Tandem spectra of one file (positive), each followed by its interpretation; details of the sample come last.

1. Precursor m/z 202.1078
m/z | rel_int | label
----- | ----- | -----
86.0606 | 93 | C4H8NO+
86.0969 | 22 | C5H12N+
87.0446 | 44 | C4H7O2+
99.0445 | 73 | C5H7O2+
109.0651 | 21 | C7H9O+
125.0599 | 26 | C7H9O2+
141.0910 | 21 | C8H13O2+
158.0811 | 24 | C7H12NO3+
184.0972 | 33 | C9H14NO3+
184.1331 | 100 | 
Result: Composition C9H16NO4+; not identified further. (p = 1.00). Elutes at 0.8 min.

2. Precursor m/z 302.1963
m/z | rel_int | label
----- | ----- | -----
81.0704 | 5 | C6H9+
86.0969 | 9 | C5H12N+
102.0917 | 100 | C5H12NO+
103.0949 | 6 | 
123.1169 | 28 | C9H15+
151.0389 | 4 | C8H7O3+
302.1959 | 69 | C15H28NO5+ (precursor)
Result: Tentatively CC1(C)CC(OC(=O)CCC(=O)O)CC(C)(C)N1CCO (C15H27NO5, [M+H]+). (p = 0.54). Elutes at 0.9 min.
Chance of each structure for C15H27NO5 [M+H]+: CC1(C)CC(OC(=O)CCC(=O)O)CC(C)(C)N1CCO, p=0.54 | CC1(C)CC(O)CC(C)(C)N1CCOC(=O)CCC(=O)O, p=0.07 | CCON1C(C)(C)CC(OC(=O)CCC(=O)O)CC1(C)C, p=0.03 | not listed, p=0.36

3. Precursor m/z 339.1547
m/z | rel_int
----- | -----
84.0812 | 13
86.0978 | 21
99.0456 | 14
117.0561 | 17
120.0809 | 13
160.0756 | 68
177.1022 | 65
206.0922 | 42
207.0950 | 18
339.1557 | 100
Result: Composition C16H23N2O6+; not identified further. This scan alone may not settle the call. Elutes at 0.9 min.

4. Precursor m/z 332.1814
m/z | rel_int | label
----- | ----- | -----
84.0458 | 7 | 
84.0813 | 8 | C5H10N+
86.0969 | 100 | C5H12N+
87.1003 | 7 | 
129.1022 | 9 | C6H13N2O+
132.1020 | 7 | C6H14NO2+
185.1674 | 8 | 
187.1078 | 11 | C8H15N2O3+
203.1388 | 15 | C9H19N2O3+
243.1377 | 7 | 
Result: C14H26N3O6+; most likely C14H25N3O6 as [M+H]+. No structure assigned. (p = 0.76). Elutes at 0.9 min.

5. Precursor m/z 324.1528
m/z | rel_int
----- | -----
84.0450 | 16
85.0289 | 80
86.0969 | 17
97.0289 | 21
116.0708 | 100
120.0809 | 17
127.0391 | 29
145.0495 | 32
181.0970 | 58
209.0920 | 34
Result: Low-mass fragments fit 127.0391 C6H7O3+, 120.0809 C8H10N+, 116.0708 C5H10NO2+, 97.0289 C5H5O2+, 86.0969 C5H12N+, 85.0289 C4H5O2+, 84.0450 C4H6NO+. Formula: undetermined. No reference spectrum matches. Elutes at 0.9 min.

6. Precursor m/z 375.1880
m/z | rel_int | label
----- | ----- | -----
84.0449 | 34 | C4H6NO+
86.0969 | 100 | C5H12N+
102.0555 | 19 | C4H8NO2+
129.1022 | 20 | C6H13N2O+
132.1019 | 30 | C6H14NO2+
143.1197 | 30 | 
181.0609 | 22 | C8H9N2O3+
201.1234 | 28 | C9H17N2O3+
217.0823 | 35 | C8H13N2O5+
245.0802 | 22 | 
Result: C15H27N4O7+; most likely C15H26N4O7 as [M+H]+. No structure assigned. This scan alone may not settle the call. (p = 0.83). Elutes at 0.9 min.

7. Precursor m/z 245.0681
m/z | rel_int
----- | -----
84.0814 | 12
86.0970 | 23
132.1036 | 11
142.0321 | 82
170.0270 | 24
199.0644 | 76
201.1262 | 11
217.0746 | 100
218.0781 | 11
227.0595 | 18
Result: Reads as metal adduct ion. This scan alone may not settle the call. (p = 0.63). Elutes at 0.9 min.

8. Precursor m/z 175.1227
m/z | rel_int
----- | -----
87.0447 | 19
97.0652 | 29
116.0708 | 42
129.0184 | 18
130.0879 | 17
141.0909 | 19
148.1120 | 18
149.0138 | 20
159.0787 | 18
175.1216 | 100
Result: Neutral losses: HCN to 148.1120. Low-mass fragments fit 148.1120 C10H14N+. Formula: undetermined. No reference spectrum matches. Elutes at 0.9 min.

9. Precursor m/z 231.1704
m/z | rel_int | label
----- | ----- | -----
86.0970 | 100 | C5H12N+
87.1002 | 8 | 
116.0708 | 5 | C5H10NO2+
118.0864 | 4 | C5H12NO2+
130.1227 | 6 | C7H16NO+
132.1019 | 11 | C6H14NO2+
185.1647 | 8 | C10H21N2O+
231.1700 | 14 | C11H23N2O3+ (precursor)
Result: C11H23N2O3+; most likely C11H22N2O3 as [M+H]+. No structure assigned. Class: Carboxylic acids and derivatives. (p = 0.97). Elutes at 0.9 min.
Chance of each structure for C11H22N2O3 [M+H]+: CCCCNCC(=O)NC(C(=O)O)C(C)C, p=0.30 | Leucylvaline, CC(C)CC(N)C(=O)NC(C(=O)O)C(C)C, p=0.12 | H-Ile-Val-OH, CCC(C)C(N)C(=O)NC(C(=O)O)C(C)C, p=0.07 | Valylleucine, CC(C)CC(NC(=O)C(N)C(C)C)C(=O)O, p=0.04 | not listed, p=0.47

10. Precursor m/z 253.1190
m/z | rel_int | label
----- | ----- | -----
84.0813 | 17 | C5H10N+
120.0810 | 86 | C8H10N+
134.0965 | 11 | C9H12N+
148.1120 | 36 | C10H14N+
166.0862 | 100 | C9H12NO2+
167.0902 | 11 | 
175.1229 | 49 | C11H15N2+
207.1128 | 27 | C11H15N2O2+
235.1090 | 8 | C12H15N2O3+
253.1216 | 24 | 
Result: [M+H]+ of C12H16N2O4; probably Ser-phe, NC(CO)C(=O)NC(Cc1ccccc1)C(=O)O or a near isomer. Class: Carboxylic acids and derivatives. (p = 0.75). Elutes at 0.9 min.
Chance of each structure for C12H16N2O4 [M+H]+: Ser-phe, NC(CO)C(=O)NC(Cc1ccccc1)C(=O)O, p=0.75 | not listed, p=0.25

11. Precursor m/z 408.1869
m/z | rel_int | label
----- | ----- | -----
86.0970 | 11 | 
120.0810 | 18 | 
146.0601 | 21 | 
167.0702 | 88 | C9H11O3+
168.0760 | 10 | 
188.0706 | 100 | C11H10NO2+
189.0743 | 13 | 
205.0970 | 29 | 
211.0964 | 12 | C11H15O4+
235.1077 | 10 | 
Result: Composition C17H30NO10+; not identified further. This scan alone may not settle the call. (p = 0.97). Elutes at 1.0 min.

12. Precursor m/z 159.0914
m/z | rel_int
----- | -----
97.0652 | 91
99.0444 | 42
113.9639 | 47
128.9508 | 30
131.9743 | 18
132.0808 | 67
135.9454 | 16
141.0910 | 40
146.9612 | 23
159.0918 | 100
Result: C10H11N2+; most likely C10H10N2 as [M+H]+. No structure assigned. Some main peaks are unassigned, so the spectrum may be mixed. Elutes at 1.0 min.

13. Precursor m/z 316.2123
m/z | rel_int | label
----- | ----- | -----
86.0969 | 26 | C5H12N+
132.1020 | 17 | C6H14NO2+
141.0657 | 12 | 
159.0648 | 21 | C7H11O4+
159.0764 | 18 | 
176.0917 | 22 | C7H14NO4+
187.0712 | 11 | 
216.1229 | 89 | C10H18NO4+
217.1262 | 13 | 
316.2117 | 100 | C16H30NO5+ (precursor)
Result: C16H30NO5+; most likely C16H29NO5 as [M+H]+. No structure assigned. (p = 0.72). Elutes at 1.0 min.

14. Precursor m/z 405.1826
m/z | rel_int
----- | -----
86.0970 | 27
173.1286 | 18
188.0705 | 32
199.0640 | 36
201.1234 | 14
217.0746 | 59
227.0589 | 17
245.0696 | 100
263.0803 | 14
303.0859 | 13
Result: Low-mass fragments fit 86.0970 C5H12N+. Formula: undetermined. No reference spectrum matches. Elutes at 1.0 min.

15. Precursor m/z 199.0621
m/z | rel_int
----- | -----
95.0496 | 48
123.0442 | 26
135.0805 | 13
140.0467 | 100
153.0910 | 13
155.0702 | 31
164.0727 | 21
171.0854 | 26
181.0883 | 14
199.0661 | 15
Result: Low-mass fragments fit 135.0805 C9H11O+, 123.0442 C7H7O2+, 95.0496 C6H7O+. Formula: undetermined. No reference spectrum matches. Elutes at 1.0 min.

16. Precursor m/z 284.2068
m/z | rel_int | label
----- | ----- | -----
89.0603 | 64 | C4H9O2+
110.0716 | 7 | 
127.0867 | 8 | 
133.0860 | 52 | C6H13O3+
151.0984 | 6 | 
152.0567 | 36 | 
155.0816 | 6 | 
177.1122 | 9 | 
239.1488 | 100 | C10H23O6+
240.1528 | 13 | 
Result: Best ion formula, uncertain: C12H30NO6+. (p = 0.58). Elutes at 1.0 min.
Chance of each structure for C12H26O6 [M+NH4]+: 3,6,9,12,15-Pentaoxaheptadecan-1-ol, CCOCCOCCOCCOCCOCCO, p=0.26 | not listed, p=0.74

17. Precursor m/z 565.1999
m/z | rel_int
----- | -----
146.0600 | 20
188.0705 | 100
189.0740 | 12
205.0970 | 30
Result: Tentative formulas, best first: C30H33N2O7S+ (score 0.11, explains 87%). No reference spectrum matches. Elutes at 1.0 min.

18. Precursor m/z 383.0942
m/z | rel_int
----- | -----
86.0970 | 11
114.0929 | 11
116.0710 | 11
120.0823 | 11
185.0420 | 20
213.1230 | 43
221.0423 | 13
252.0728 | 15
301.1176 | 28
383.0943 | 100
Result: Neutral losses: C6H10O5 to 221.0423. Low-mass fragments fit 116.0710 C5H10NO2+, 86.0970 C5H12N+. Formula: undetermined. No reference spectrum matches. Elutes at 1.1 min.

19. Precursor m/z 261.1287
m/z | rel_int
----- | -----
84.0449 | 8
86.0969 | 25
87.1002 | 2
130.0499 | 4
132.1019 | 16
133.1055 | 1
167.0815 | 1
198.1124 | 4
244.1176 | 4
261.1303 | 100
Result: Low-mass fragments fit 132.1019 C6H14NO2+, 130.0499 C5H8NO3+, 86.0969 C5H12N+, 84.0449 C4H6NO+. Formula: undetermined. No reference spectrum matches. Elutes at 1.1 min.

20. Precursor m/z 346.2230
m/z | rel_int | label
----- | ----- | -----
84.0813 | 10 | C5H10N+
86.0969 | 16 | C5H12N+
102.0917 | 100 | C5H12NO+
123.1170 | 17 | C9H15+
129.1024 | 7 | 
131.0815 | 8 | 
132.1019 | 10 | C6H14NO2+
151.0753 | 34 | C9H11O2+
189.1233 | 10 | 
346.2221 | 60 | C17H32NO6+ (precursor)
Result: C17H32NO6+; most likely C17H31NO6 as [M+H]+. No structure assigned. This scan alone may not settle the call. (p = 0.89). Elutes at 1.1 min.
Chance of each structure for C17H31NO6 [M+H]+: CC1(C)CC(OC(=O)CCC(=O)OCCO)CC(C)(C)N1CCO (in silico), p=0.13 | CC1(C)CC(OCCOC(=O)CCC(=O)O)CC(C)(C)N1CCO (in silico), p=0.04 | not listed, p=0.83

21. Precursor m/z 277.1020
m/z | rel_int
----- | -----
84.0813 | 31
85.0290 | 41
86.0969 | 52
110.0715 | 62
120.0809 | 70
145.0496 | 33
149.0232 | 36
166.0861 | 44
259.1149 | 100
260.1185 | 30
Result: Low-mass fragments fit 120.0809 C8H10N+, 86.0969 C5H12N+, 85.0290 C4H5O2+, 84.0813 C5H10N+. Formula: undetermined. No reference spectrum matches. Elutes at 1.1 min.

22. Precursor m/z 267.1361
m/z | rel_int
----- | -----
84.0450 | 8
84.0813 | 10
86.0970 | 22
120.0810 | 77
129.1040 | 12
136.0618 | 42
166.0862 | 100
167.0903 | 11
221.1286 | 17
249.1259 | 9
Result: Low-mass fragments fit 136.0618 C5H6N5+, 120.0810 C8H10N+, 86.0970 C5H12N+, 84.0813 C5H10N+, 84.0450 C4H6NO+. Formula: undetermined. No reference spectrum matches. Elutes at 1.1 min.

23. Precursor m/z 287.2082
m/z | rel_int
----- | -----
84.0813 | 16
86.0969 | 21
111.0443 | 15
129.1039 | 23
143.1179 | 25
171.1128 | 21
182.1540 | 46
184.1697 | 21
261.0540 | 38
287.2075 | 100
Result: Low-mass fragments fit 86.0969 C5H12N+, 84.0813 C5H10N+. Formula: undetermined. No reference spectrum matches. Elutes at 1.1 min.

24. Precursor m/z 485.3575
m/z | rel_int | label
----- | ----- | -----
84.0813 | 14 | C5H10N+
85.0290 | 10 | C4H5O2+
86.0969 | 9 | C5H12N+
102.0918 | 85 | C5H12NO+
129.1023 | 35 | C6H13N2O+
145.0497 | 10 | C6H9O4+
184.1695 | 45 | C11H22NO+
188.0707 | 14 | C11H10NO2+
302.1955 | 12 | C15H28NO5+
485.3585 | 100 | C26H49N2O6+ (precursor)
Result: [M+H]+ of C26H48N2O6; a weak lead is CC1(C)CC(OC(=O)CCC(=O)OC2CC(C)(C)N(CCO)C(C)(C)C2)CC(C)(C)N1CCO or something close to it. (p = 0.50). Elutes at 1.1 min.
Chance of each structure for C26H48N2O6 [M+H]+: CC1(C)CC(OC(=O)CCC(=O)OC2CC(C)(C)N(CCO)C(C)(C)C2)CC(C)(C)N1CCO, p=0.26 | CCON1C(C)(C)CC(OC(=O)CCC(=O)OC2CC(C)(C)N(OCC)C(C)(C)C2)CC1(C)C, p=0.03 | not listed, p=0.71

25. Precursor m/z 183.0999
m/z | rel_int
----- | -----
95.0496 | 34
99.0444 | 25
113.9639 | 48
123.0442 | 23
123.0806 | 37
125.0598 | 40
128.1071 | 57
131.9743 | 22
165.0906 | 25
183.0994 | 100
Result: Neutral losses: H2O to 165.0906. Low-mass fragments fit 125.0598 C7H9O2+, 123.0806 C8H11O+, 123.0442 C7H7O2+. Formula: undetermined. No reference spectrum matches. Elutes at 1.1 min.

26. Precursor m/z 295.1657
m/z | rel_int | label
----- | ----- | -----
84.0450 | 11 | C4H6NO+
86.0970 | 100 | C5H12N+
87.1012 | 6 | 
120.0810 | 22 | C8H10N+
136.0756 | 7 | C8H10NO+
164.0931 | 55 | 
166.0862 | 20 | C9H12NO2+
182.0810 | 10 | C9H12NO3+
231.1128 | 12 | C13H15N2O2+
277.1181 | 8 | 
Result: [M+H]+ of C15H22N2O4; probably H-Leu-Tyr-OH, CC(C)CC(N)C(=O)NC(Cc1ccc(O)cc1)C(=O)O or a near isomer. Class: Carboxylic acids and derivatives. (p = 0.84). Elutes at 1.1 min.
Chance of each structure for C15H22N2O4 [M+H]+: Ile-Tyr, CCC(C)C(N)C(=O)NC(Cc1ccc(O)cc1)C(=O)O, p=0.27 | H-Leu-Tyr-OH, CC(C)CC(N)C(=O)NC(Cc1ccc(O)cc1)C(=O)O, p=0.11 | not listed, p=0.62

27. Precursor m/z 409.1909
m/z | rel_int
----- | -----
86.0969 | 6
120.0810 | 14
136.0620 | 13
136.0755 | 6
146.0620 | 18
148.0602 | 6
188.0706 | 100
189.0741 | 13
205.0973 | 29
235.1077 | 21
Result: Low-mass fragments fit 120.0810 C8H10N+, 86.0969 C5H12N+. Tentative formulas, best first: C19H29N4O4S+ (score 0.08, explains 88%). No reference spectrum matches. Elutes at 1.1 min.

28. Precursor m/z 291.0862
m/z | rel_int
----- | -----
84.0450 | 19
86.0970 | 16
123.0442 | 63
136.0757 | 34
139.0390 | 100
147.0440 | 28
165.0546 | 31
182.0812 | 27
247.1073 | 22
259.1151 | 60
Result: Low-mass fragments fit 139.0390 C7H7O3+, 136.0757 C8H10NO+, 123.0442 C7H7O2+, 86.0970 C5H12N+, 84.0450 C4H6NO+. Formula: undetermined. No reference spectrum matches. Elutes at 1.2 min.

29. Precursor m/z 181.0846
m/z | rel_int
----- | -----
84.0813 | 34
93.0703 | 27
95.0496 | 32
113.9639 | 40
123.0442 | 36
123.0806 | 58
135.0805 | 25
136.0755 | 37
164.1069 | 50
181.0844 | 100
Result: Low-mass fragments fit 135.0805 C9H11O+, 123.0806 C8H11O+, 123.0442 C7H7O2+, 95.0496 C6H7O+, 93.0703 C7H9+. Formula: undetermined. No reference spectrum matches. Elutes at 1.2 min.

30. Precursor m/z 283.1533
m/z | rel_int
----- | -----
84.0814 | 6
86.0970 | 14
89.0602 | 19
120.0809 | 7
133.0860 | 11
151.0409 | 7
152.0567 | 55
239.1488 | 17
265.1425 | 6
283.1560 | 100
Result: Neutral losses: H2O to 265.1425. Low-mass fragments fit 133.0860 C6H13O3+, 120.0809 C8H10N+, 89.0602 C4H9O2+, 86.0970 C5H12N+, 84.0814 C5H10N+. Formula: undetermined. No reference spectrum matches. Elutes at 1.3 min.

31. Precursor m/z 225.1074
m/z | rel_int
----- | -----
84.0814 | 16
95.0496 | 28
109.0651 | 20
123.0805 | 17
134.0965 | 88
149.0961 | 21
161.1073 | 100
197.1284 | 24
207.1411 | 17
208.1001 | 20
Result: Low-mass fragments fit 161.1073 C10H13N2+, 149.0961 C10H13O+, 134.0965 C9H12N+, 123.0805 C8H11O+, 109.0651 C7H9O+, 95.0496 C6H7O+, 84.0814 C5H10N+. Formula: undetermined. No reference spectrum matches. Elutes at 1.3 min.

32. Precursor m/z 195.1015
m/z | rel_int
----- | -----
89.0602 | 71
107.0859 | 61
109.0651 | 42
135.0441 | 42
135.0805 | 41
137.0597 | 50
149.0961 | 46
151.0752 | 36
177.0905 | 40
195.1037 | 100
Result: Neutral losses: H2O to 177.0905, CH2O2 to 149.0961, C2H4O2 to 135.0805. Low-mass fragments fit 135.0805 C9H11O+, 109.0651 C7H9O+, 107.0859 C8H11+, 89.0602 C4H9O2+. Formula: undetermined. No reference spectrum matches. Elutes at 1.3 min.

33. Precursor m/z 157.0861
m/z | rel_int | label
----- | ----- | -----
81.0705 | 21 | C6H9+
93.0704 | 31 | C7H9+
95.0860 | 32 | C7H11+
97.0653 | 100 | C6H9O+
106.9923 | 24 | 
111.0808 | 39 | C7H11O+
125.0027 | 48 | 
128.9509 | 33 | 
139.0754 | 27 | C8H11O2+
141.0910 | 38 | 
Result: C8H13O3+; most likely C8H12O3 as [M+H]+. No structure assigned. (p = 0.90). Elutes at 1.3 min.

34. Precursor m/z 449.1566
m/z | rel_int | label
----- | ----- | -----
84.0449 | 21 | C4H6NO+
123.0443 | 12 | C7H7O2+
130.0499 | 71 | C5H8NO3+
147.0764 | 100 | C5H11N2O3+
151.0389 | 40 | C8H7O3+
178.0886 | 17 | 
303.0863 | 63 | C16H15O6+
304.0896 | 12 | 
324.1451 | 11 | C16H22NO6+
432.1646 | 11 | 
Result: C21H25N2O9+; most likely C21H24N2O9 as [M+H]+. No structure assigned. (p = 0.86). Elutes at 1.3 min.
Chance of each structure for C21H24N2O9 [M+H]+: NC(=O)CCC(NCc1c(O)cc(O)c2c1OC(c1ccc(O)c(O)c1)C(O)C2)C(=O)O (in silico), p=0.15 | not listed, p=0.85

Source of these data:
Listed for the study as a whole: Homo sapiens, environmental samples
MS platform: Orbitrap (Q-Exactive)
Preparation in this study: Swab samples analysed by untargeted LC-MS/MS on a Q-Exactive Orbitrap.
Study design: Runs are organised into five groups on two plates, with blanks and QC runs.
This injection: material: swab
MassIVE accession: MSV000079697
